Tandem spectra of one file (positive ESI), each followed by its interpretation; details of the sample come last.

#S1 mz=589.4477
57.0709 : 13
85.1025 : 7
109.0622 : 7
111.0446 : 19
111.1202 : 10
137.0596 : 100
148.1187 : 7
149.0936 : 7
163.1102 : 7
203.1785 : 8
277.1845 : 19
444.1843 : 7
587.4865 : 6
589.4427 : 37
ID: Low-mass fragments fit 111.0446 C6H7O2+. Retention 23.7 min.

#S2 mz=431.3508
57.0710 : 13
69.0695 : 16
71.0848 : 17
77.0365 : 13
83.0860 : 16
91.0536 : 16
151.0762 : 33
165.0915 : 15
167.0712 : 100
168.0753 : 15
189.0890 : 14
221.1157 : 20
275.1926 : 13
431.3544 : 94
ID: Low-mass fragments fit 165.0915 C10H13O2+, 91.0536 C7H7+, 83.0860 C6H11+, 71.0848 C5H11+, 69.0695 C5H9+. Retention 23.7 min.

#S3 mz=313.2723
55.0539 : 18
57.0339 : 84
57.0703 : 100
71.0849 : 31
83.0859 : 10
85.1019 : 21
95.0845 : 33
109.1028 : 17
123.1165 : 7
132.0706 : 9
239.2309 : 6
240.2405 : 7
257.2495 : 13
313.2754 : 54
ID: Low-mass fragments fit 123.1165 C9H15+, 83.0859 C6H11+, 71.0849 C5H11+, 57.0703 C4H9+, 57.0339 C3H5O+, 55.0539 C4H7+. Retention 24.1 min.

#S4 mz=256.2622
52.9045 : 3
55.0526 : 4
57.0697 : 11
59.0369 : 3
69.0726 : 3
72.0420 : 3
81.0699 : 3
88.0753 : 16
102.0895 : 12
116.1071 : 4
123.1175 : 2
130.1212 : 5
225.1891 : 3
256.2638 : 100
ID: [M+H]+ of C16H33NO; a weak lead is Palmitamide, CCCCCCCCCCCCCCCC(N)=O or something close to it. Retention 23.6 min.

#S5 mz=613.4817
81.0696 : 10 C6H9+
95.0855 : 18 C7H11+
97.1011 : 8 C7H13+
107.0853 : 7 C8H11+
109.1018 : 12 C8H13+
123.1174 : 8 C9H15+
133.1009 : 8 C10H13+
135.1172 : 9 C10H15+
145.1004 : 7 C11H13+
149.1321 : 13 C11H17+
259.2050 : 8 C18H27O+
335.2593 : 12
337.2742 : 7 C21H37O3+
613.4852 : 100 precursor
ID: Best ion formula, uncertain: C39H65O5+. Retention 23.9 min.

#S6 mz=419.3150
45.0330 : 11 C2H5O+
57.0688 : 17
71.0854 : 20 C5H11+
79.0537 : 9 C6H7+
119.0474 : 8
121.0259 : 8
127.1477 : 30 C9H19+
129.9853 : 10
149.0231 : 100 C8H5O3+
149.1313 : 8
150.0278 : 19
151.0913 : 7
217.2011 : 8
353.1797 : 9
ID: Ion C26H43O4+, likely [M+H]+ of C26H42O4; structure open. Class: Benzene and substituted derivatives. Retention 23.7 min.
Candidates for C26H42O4 [M+H]+, with the chance of each: Diisononyl phthalate, CC(C)CCCCCCOC(=O)c1ccccc1C(=O)OCCCCCCC(C)C: 0.07 | Octyl decyl phthalate, CCCCCCCCCCOC(=O)c1ccccc1C(=O)OCCCCCCCC: 0.03 | other: 0.90

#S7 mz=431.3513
57.0705 : 33 C4H9+
69.0701 : 25 C5H9+
71.0841 : 34
85.1011 : 36 C6H13+
111.0814 : 19
117.0707 : 20 C9H9+
137.0604 : 55 C8H9O2+
151.0756 : 22 C9H11O2+
152.0771 : 18
165.0538 : 38 C9H9O3+
167.0696 : 100 C9H11O3+
179.1068 : 22 C11H15O2+
207.0986 : 22
431.3536 : 68 precursor
ID: Composition C28H47O3+; not identified further. This scan alone may not settle the call. Retention 23.7 min.

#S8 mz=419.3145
55.0540 : 12 C4H7+
58.9333 : 11
71.0841 : 45
85.1008 : 51 C6H13+
105.0457 : 15
109.0961 : 14
133.0824 : 11
133.1029 : 14
136.0827 : 14
149.0228 : 100 C8H5O3+
151.0761 : 15 C9H11O2+
175.1150 : 12
193.1562 : 11
239.1448 : 20
ID: Tentatively Maxacalcitol, C=C1C(=CC=C2CCCC3(C)C2CCC3C(C)OCCC(C)(C)O)CC(O)CC1O (C26H42O4, [M+H]+). Class: Benzene and substituted derivatives. Retention 23.9 min.
Candidates for C26H42O4 [M+H]+, with the chance of each: Maxacalcitol, C=C1C(=CC=C2CCCC3(C)C2CCC3C(C)OCCC(C)(C)O)CC(O)CC1O: 0.58 | other: 0.42

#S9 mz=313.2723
48.9986 : 13
57.0338 : 55 C3H5O+
57.0703 : 100 C4H9+
69.0710 : 10
71.0854 : 30 C5H11+
83.0855 : 11 C6H11+
85.1027 : 30
95.0842 : 20
99.1169 : 12 C7H15+
109.1000 : 13
123.1174 : 16 C9H15+
235.1537 : 10
240.2426 : 13
313.2716 : 36 precursor
ID: Composition C19H37O3+; not identified further. This scan alone may not settle the call. Retention 24.1 min.

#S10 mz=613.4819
67.0543 : 9 C5H7+
69.0693 : 9 C5H9+
81.0700 : 19 C6H9+
83.0854 : 12 C6H11+
95.0850 : 26 C7H11+
105.0686 : 11
107.0844 : 11
109.1028 : 15
133.1010 : 11 C10H13+
145.1017 : 8 C11H13+
147.1162 : 9 C11H15+
161.1314 : 13 C12H17+
173.1325 : 13 C13H17+
613.4844 : 100 precursor
ID: Ion C39H65O5+, likely [M+H]+ of C39H64O5; structure open. Class: Glycerolipids. Retention 23.8 min.

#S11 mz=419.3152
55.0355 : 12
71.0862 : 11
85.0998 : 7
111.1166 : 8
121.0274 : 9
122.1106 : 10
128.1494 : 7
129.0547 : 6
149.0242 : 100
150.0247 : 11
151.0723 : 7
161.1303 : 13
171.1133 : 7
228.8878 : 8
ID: Best ion formula, uncertain: C26H43O4+. Retention 23.7 min.

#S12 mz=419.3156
71.0858 : 50 C5H11+
72.0889 : 15
85.1000 : 30
86.1052 : 11
87.0458 : 10
89.0576 : 11
119.0855 : 15 C9H11+
121.1403 : 13
127.1492 : 25
149.0237 : 100 C8H5O3+
150.0240 : 21
157.0879 : 11
194.1059 : 10
205.1591 : 10 C14H21O+
ID: Ion C26H43O4+, likely [M+H]+ of C26H42O4; structure open. This scan alone may not settle the call. Retention 23.7 min.
Candidates for C26H42O4 [M+H]+, with the chance of each: Diisononyl phthalate, CC(C)CCCCCCOC(=O)c1ccccc1C(=O)OCCCCCCC(C)C: 0.09 | Octyl decyl phthalate, CCCCCCCCCCOC(=O)c1ccccc1C(=O)OCCCCCCCC: 0.05 | other: 0.86

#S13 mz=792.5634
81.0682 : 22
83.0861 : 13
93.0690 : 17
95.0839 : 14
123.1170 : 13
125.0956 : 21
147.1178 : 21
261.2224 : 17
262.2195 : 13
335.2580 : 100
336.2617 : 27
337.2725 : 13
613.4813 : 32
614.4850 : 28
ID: Low-mass fragments fit 123.1170 C9H15+, 83.0861 C6H11+. Retention 24.0 min.

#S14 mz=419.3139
45.0329 : 14 C2H5O+
57.0688 : 14 C4H9+
69.0703 : 10 C5H9+
71.0848 : 82 C5H11+
85.1011 : 34 C6H13+
87.0487 : 8
97.0627 : 8
113.1324 : 11 C8H17+
127.1456 : 20
137.1293 : 12
138.1374 : 14
147.1159 : 10 C11H15+
149.0242 : 100 C8H5O3+
150.0332 : 8
ID: Composition C26H43O4+; not identified further. This scan alone may not settle the call. Retention 23.7 min.
Candidates for C26H42O4 [M+H]+, with the chance of each: bis(2,2-dimethylheptyl) benzene-1,2-dicarboxylate, CCCCCC(C)(C)COC(=O)c1ccccc1C(=O)OCC(C)(C)CCCCC: 0.04 | Maxacalcitol, C=C1C(=CC=C2CCCC3(C)C2CCC3C(C)OCCC(C)(C)O)CC(O)CC1O: 0.04 | CCCC(C)(C)CCCOC(=O)c1ccccc1C(=O)OCCCC(C)CC(C)C: 0.04 | bis(5-ethylheptyl) benzene-1,2-dicarboxylate, CCC(CC)CCCCOC(=O)c1ccccc1C(=O)OCCCCC(CC)CC: 0.03 | other: 0.85

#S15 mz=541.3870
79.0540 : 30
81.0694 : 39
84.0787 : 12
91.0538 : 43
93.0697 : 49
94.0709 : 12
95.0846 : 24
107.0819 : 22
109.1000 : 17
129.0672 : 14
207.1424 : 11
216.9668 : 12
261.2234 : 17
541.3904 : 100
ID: Best ion formula, uncertain: C34H53O5+. Retention 24.1 min.

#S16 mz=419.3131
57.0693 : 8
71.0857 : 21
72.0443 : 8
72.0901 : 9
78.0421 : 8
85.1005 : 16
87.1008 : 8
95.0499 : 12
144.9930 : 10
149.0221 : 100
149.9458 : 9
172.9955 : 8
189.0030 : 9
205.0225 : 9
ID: Ion C26H43O4+, likely [M+H]+ of C26H42O4; structure open. Retention 23.8 min.

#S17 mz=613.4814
95.0847 : 42 C7H11+
97.1008 : 19 C7H13+
109.1007 : 19 C8H13+
119.0846 : 18 C9H11+
121.1013 : 15 C9H13+
123.1171 : 16 C9H15+
131.0848 : 13 C10H11+
133.1004 : 25 C10H13+
135.1182 : 21
145.1004 : 16 C11H13+
147.1178 : 13
159.1201 : 17
161.1341 : 13
613.4820 : 100 precursor
ID: Ion C39H65O5+, likely [M+H]+ of C39H64O5; structure open. Retention 23.7 min.

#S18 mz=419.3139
57.0701 : 18 C4H9+
67.0536 : 8 C5H7+
71.0849 : 25 C5H11+
72.0872 : 6
89.0596 : 7
95.0853 : 8 C7H11+
117.9562 : 6
121.0992 : 11
127.1460 : 6
149.0229 : 100 C8H5O3+
151.0983 : 6
154.9996 : 7
169.0010 : 6
174.9875 : 6
ID: Ion C26H43O4+, likely [M+H]+ of C26H42O4; structure open. Class: Benzene and substituted derivatives. Retention 23.9 min.
Candidates for C26H42O4 [M+H]+, with the chance of each: Maxacalcitol, C=C1C(=CC=C2CCCC3(C)C2CCC3C(C)OCCC(C)(C)O)CC(O)CC1O: 0.26 | Diisononyl phthalate, CC(C)CCCCCCOC(=O)c1ccccc1C(=O)OCCCCCCC(C)C: 0.07 | Octyl decyl phthalate, CCCCCCCCCCOC(=O)c1ccccc1C(=O)OCCCCCCCC: 0.03 | bis(4,5,5-trimethylhexyl) benzene-1,2-dicarboxylate, CC(CCCOC(=O)c1ccccc1C(=O)OCCCC(C)C(C)(C)C)C(C)(C)C: 0.03 | other: 0.61

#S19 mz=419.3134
57.0694 : 25 C4H9+
67.0524 : 9
71.0847 : 26 C5H11+
109.0989 : 7
121.0268 : 9
123.0792 : 9
127.1493 : 10
135.0788 : 10
149.0228 : 100 C8H5O3+
154.9861 : 8
184.0700 : 8
298.0101 : 9
302.2091 : 9
351.2646 : 9
ID: Ion C26H43O4+, likely [M+H]+ of C26H42O4; structure open. Class: Benzene and substituted derivatives. Retention 23.8 min.
Candidates for C26H42O4 [M+H]+, with the chance of each: Diisononyl phthalate, CC(C)CCCCCCOC(=O)c1ccccc1C(=O)OCCCCCCC(C)C: 0.18 | Octyl decyl phthalate, CCCCCCCCCCOC(=O)c1ccccc1C(=O)OCCCCCCCC: 0.05 | Maxacalcitol, C=C1C(=CC=C2CCCC3(C)C2CCC3C(C)OCCC(C)(C)O)CC(O)CC1O: 0.04 | bis(4,5,5-trimethylhexyl) benzene-1,2-dicarboxylate, CC(CCCOC(=O)c1ccccc1C(=O)OCCCC(C)C(C)(C)C)C(C)(C)C: 0.03 | Dinonyl phthalate, CCCCCCCCCOC(=O)c1ccccc1C(=O)OCCCCCCCCC: 0.03 | other: 0.67

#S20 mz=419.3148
45.0327 : 9 C2H5O+
64.9872 : 8 HO4+
71.0844 : 10
99.0424 : 8
121.0622 : 10
133.0871 : 8
149.0236 : 100 C8H5O3+
163.1510 : 8
180.9928 : 8
195.1175 : 8 C15H15+
202.9217 : 10
238.1302 : 7
255.2100 : 10 C19H27+
275.2695 : 7
ID: Best ion formula, uncertain: C26H43O4+. Class: Benzene and substituted derivatives. Retention 23.7 min.
Candidates for C26H42O4 [M+H]+, with the chance of each: Diisononyl phthalate, CC(C)CCCCCCOC(=O)c1ccccc1C(=O)OCCCCCCC(C)C: 0.10 | other: 0.90

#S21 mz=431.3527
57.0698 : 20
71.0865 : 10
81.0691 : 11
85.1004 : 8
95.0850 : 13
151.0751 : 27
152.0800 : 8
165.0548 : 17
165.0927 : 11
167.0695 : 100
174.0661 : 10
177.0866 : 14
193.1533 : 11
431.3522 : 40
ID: Low-mass fragments fit 95.0850 C7H11+, 85.1004 C6H13+, 57.0698 C4H9+. Formula candidates: C25H51O3S+ 0.11. Retention 23.7 min.

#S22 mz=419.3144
45.0335 : 8 C2H5O+
57.0693 : 20 C4H9+
67.0544 : 9 C5H7+
72.0900 : 18
85.1008 : 14 C6H13+
106.0761 : 11
127.1485 : 17 C9H19+
149.0238 : 100 C8H5O3+
150.0270 : 11
151.0755 : 13 C9H11O2+
155.1790 : 11 C11H23+
167.0358 : 10
231.9607 : 9
336.1560 : 9
ID: Ion C26H43O4+, likely [M+H]+ of C26H42O4; structure open. Class: Benzene and substituted derivatives. Retention 23.8 min.
Candidates for C26H42O4 [M+H]+, with the chance of each: Diisononyl phthalate, CC(C)CCCCCCOC(=O)c1ccccc1C(=O)OCCCCCCC(C)C: 0.26 | Octyl decyl phthalate, CCCCCCCCCCOC(=O)c1ccccc1C(=O)OCCCCCCCC: 0.05 | Bis(3,5,5-trimethylhexyl) phthalate, CC(CCOC(=O)c1ccccc1C(=O)OCCC(C)CC(C)(C)C)CC(C)(C)C: 0.04 | other: 0.65

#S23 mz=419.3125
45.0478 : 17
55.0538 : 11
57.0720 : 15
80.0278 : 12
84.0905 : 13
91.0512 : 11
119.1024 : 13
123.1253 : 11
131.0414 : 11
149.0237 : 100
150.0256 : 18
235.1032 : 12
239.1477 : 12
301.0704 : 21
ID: Composition C26H43O4+; not identified further. This scan alone may not settle the call. Some main peaks are unassigned, so the spectrum may be mixed. Retention 23.8 min.

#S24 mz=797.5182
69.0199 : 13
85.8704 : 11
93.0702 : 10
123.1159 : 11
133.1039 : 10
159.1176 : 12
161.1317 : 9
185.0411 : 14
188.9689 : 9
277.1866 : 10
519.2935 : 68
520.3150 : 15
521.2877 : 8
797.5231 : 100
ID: Low-mass fragments fit 161.1317 C12H17+, 93.0702 C7H9+. Retention 23.9 min.

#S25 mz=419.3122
71.0847 : 8 C5H11+
80.0577 : 7
85.1012 : 17 C6H13+
89.0620 : 6
94.0756 : 7
127.1480 : 11 C9H19+
131.0887 : 6
145.0070 : 6
149.0226 : 100 C8H5O3+
150.0253 : 17
181.0021 : 7
217.1546 : 6
287.8185 : 8
292.0725 : 10
ID: Best ion formula, uncertain: C26H43O4+. Retention 23.6 min.
Candidates for C26H42O4 [M+H]+, with the chance of each: Diisononyl phthalate, CC(C)CCCCCCOC(=O)c1ccccc1C(=O)OCCCCCCC(C)C: 0.14 | other: 0.86

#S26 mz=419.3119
57.0708 : 35 C4H9+
58.0793 : 9
71.0854 : 31 C5H11+
83.0860 : 11 C6H11+
85.1010 : 30 C6H13+
91.0397 : 10 C3H7O3+
99.0073 : 8 C4H3O3+
121.0264 : 18
127.1476 : 9 C9H19+
139.0395 : 9 C7H7O3+
149.0231 : 100 C8H5O3+
151.0779 : 9
153.0535 : 12
214.0265 : 9
ID: Best ion formula, uncertain: C26H43O4+. Class: Benzene and substituted derivatives. Retention 23.9 min.

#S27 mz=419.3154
57.0718 : 7
69.0694 : 10 C5H9+
71.0865 : 16
85.1018 : 10 C6H13+
123.1163 : 9 C9H15+
149.0239 : 100 C8H5O3+
150.0269 : 29
159.0135 : 12
167.0326 : 9
170.9850 : 7
177.1685 : 8
201.1642 : 8 C15H21+
233.0019 : 9
356.1230 : 8
ID: Composition C26H43O4+; not identified further. Class: Benzene and substituted derivatives. This scan alone may not settle the call. Retention 23.8 min.
Candidates for C26H42O4 [M+H]+, with the chance of each: Diisononyl phthalate, CC(C)CCCCCCOC(=O)c1ccccc1C(=O)OCCCCCCC(C)C: 0.06 | Octyl decyl phthalate, CCCCCCCCCCOC(=O)c1ccccc1C(=O)OCCCCCCCC: 0.04 | other: 0.90

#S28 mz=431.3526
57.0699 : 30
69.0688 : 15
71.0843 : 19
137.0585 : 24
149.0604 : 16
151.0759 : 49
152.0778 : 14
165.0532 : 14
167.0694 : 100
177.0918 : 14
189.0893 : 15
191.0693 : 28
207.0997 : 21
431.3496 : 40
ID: Low-mass fragments fit 151.0759 C9H11O2+, 57.0699 C4H9+. Retention 23.9 min.

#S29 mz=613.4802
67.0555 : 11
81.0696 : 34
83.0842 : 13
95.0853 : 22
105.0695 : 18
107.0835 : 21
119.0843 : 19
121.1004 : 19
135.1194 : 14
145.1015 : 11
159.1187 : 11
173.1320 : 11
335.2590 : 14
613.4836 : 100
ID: Composition C39H65O5+; not identified further. This scan alone may not settle the call. Retention 23.7 min.

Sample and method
MS platform: Bruker Daltonics maXis series
Preparation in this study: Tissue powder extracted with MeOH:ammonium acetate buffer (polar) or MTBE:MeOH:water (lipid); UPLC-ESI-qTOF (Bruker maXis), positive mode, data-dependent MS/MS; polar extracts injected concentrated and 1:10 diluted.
Run type: pooled QC
Method: concentrated injection, positive mode
Project: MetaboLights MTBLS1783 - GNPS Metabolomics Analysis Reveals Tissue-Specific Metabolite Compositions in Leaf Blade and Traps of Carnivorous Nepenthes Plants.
Keywords: GNPS Metabolomics MetaboLights
Accession: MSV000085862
